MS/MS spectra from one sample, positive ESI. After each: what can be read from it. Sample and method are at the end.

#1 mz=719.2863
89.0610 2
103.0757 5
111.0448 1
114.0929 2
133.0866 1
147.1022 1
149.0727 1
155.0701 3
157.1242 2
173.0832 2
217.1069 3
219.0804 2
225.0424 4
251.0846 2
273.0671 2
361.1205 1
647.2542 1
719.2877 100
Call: Low-mass fragments fit 111.0448 C6H7O2+, 89.0610 C4H9O2+. Possible markers: 89.0610 (polyethylene glycol unit). Retention 284 s.

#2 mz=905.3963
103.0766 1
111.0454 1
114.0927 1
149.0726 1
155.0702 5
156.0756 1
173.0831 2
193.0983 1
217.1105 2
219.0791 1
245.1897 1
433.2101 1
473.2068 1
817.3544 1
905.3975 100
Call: Ion C40H66NaO21+, likely [M+Na]+ of C40H66O21; structure open. Another ion of the same compound would help confirm this. Retention 283 s.

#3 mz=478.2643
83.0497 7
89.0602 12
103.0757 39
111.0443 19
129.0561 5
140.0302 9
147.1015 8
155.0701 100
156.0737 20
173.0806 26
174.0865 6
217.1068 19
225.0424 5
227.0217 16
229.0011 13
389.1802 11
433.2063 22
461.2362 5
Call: Precursor loses C2H7N to 433.2063. Ion C22H40NO10+, likely [M+NH4]+ of C22H36O10; structure open. This scan alone may not settle the call. Retention 285 s.

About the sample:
Sample origin: Homo sapiens
Acquired on: Q Exactive
Preparation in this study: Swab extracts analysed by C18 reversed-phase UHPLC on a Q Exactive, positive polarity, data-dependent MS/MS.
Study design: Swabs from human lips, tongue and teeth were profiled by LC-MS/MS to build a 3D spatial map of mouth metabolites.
Method: C18 RP-UHPLC, Q Exactive, positive mode
Material: mouth swab
Project: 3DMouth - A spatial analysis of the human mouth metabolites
